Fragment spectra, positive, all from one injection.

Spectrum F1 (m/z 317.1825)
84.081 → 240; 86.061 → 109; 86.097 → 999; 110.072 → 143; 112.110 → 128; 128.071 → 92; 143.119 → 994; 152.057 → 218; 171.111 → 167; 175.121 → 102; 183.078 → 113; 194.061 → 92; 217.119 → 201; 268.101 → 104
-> C13H25N4O5+; most likely C13H24N4O5 as [M+H]+. No structure assigned. A better scan would help confirm this. RT = 1.2 min.
Assigned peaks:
84.081 C5H10N+
86.061 C4H8NO+
86.097 C5H12N+
110.072 C5H8N3+
128.071 C6H10NO2+
183.078 C11H9N3+•
217.119 C9H17N2O4+
Candidates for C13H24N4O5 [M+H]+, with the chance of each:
Gly-Leu-Gln, CC(C)CC(NC(=O)CN)C(=O)NC(CCC(N)=O)C(=O)O 14%
Gly-Ile-Gln, CCC(C)C(NC(=O)CN)C(=O)NC(CCC(N)=O)C(=O)O 10%
other 76%

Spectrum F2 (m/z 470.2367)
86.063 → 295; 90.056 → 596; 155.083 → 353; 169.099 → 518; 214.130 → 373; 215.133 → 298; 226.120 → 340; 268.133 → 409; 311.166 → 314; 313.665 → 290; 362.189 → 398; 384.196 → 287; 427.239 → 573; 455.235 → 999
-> Not annotated. RT = 1.3 min

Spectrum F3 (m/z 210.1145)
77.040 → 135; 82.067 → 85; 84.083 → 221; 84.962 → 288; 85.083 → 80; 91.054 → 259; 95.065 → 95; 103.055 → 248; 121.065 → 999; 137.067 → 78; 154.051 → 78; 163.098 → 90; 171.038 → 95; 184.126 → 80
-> Low-mass fragments fit 154.051 C7H8NO3+, 103.055 C8H7+, 91.054 C7H7+. Commonly read as 91.054 (benzyl or tropylium), though other structures fit. RT = 1.2 min

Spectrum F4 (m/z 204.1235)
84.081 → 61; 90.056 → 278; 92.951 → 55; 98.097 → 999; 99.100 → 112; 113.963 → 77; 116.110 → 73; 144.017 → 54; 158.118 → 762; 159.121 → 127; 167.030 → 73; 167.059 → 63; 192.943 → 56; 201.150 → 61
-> Ion formula C9H18NO4+; adduct and structure open. Likely class: Carboxylic acids and derivatives. A better scan would help confirm this. RT = 1.1 min.
Assigned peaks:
84.081 C5H10N+
98.097 C6H12N+
158.118 C8H16NO2+ (CH2O2 lost)

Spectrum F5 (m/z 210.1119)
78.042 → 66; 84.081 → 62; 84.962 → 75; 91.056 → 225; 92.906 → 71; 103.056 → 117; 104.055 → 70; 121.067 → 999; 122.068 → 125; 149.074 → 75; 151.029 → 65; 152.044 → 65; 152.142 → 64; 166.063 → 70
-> Best ion formula, uncertain: C11H16NO3+. Some main peaks are unassigned, so the spectrum may be mixed. RT = 1.2 min

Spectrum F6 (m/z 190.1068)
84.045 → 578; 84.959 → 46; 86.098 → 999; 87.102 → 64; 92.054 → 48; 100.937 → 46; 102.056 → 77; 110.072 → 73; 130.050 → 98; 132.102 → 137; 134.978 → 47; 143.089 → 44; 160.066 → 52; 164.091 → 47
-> Ion formula C8H16NO4+; adduct and structure open. A better scan would help confirm this. RT = 1.3 min

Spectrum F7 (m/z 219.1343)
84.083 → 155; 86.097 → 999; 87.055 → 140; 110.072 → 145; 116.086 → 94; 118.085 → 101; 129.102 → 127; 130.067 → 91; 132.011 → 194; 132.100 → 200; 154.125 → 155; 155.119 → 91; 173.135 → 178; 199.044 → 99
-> Best ion formula, uncertain: C9H19N2O4+. Likely class: Carboxylic acids and derivatives. RT = 1.1 min.
Assigned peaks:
86.097 C5H12N+
87.055 C3H7N2O+
129.102 C6H13N2O+ (C3H6O3 lost)
Candidates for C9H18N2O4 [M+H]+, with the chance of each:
Serylleucine, CC(C)CC(NC(=O)C(N)CO)C(=O)O 13%
other 87%

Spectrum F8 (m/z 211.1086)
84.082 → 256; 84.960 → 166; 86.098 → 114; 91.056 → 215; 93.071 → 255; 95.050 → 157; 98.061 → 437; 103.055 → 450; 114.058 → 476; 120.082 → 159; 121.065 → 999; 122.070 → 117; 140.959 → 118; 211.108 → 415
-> Best ion formula, uncertain: C10H15N2O3+. A better scan would help confirm this. RT = 1.2 min

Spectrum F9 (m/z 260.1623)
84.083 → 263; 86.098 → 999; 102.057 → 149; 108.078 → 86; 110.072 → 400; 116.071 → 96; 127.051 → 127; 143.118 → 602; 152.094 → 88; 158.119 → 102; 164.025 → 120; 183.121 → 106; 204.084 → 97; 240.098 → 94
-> Ion formula C11H22N3O4+; adduct and structure open. A better scan would help confirm this. RT = 1.3 min

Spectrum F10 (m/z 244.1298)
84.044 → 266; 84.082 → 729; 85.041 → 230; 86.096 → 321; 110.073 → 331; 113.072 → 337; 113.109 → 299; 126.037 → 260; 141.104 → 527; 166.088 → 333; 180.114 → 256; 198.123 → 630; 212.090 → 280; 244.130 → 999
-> Ion formula C10H18N3O4+; adduct and structure open. A better scan would help confirm this. RT = 1.2 min

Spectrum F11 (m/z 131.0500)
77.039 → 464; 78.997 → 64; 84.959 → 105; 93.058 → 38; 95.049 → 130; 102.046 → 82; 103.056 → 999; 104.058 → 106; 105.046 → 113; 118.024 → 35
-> Ion formula C9H7O+; adduct and structure open. A better scan would help confirm this. RT = 1.1 min

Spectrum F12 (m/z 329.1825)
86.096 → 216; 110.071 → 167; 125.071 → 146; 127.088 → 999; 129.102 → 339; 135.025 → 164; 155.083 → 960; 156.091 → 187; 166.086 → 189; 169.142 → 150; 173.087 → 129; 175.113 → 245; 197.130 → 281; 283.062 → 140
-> Ion formula C14H25N4O5+; adduct and structure open. A better scan would help confirm this. RT = 1.1 min

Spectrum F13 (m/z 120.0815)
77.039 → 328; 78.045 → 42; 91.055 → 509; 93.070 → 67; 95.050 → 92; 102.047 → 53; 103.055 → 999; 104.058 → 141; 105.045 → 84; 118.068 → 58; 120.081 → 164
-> Best ion formula, uncertain: C8H10N+. A better scan would help confirm this. RT = 1.1 min

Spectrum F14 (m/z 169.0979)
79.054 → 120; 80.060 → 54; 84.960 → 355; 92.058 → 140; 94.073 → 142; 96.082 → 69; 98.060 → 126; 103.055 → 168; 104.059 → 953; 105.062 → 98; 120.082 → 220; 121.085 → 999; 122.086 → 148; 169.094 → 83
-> Best ion formula, uncertain: C8H13N2O2+. RT = 1.2 min

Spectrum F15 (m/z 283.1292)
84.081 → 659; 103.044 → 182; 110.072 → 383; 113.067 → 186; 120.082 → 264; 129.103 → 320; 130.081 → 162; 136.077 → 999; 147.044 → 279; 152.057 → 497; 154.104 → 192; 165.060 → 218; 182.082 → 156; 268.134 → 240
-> Best ion formula, uncertain: C13H19N2O5+. RT = 1.1 min

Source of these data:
Instrument: maXis
Run type: medium control
Method: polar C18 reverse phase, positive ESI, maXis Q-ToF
Extract: methanol
Medium: fecal culture medium with bile salts
Time: 72 h anaerobic incubation
Strain: Clostridium sp. HGF2
Dataset: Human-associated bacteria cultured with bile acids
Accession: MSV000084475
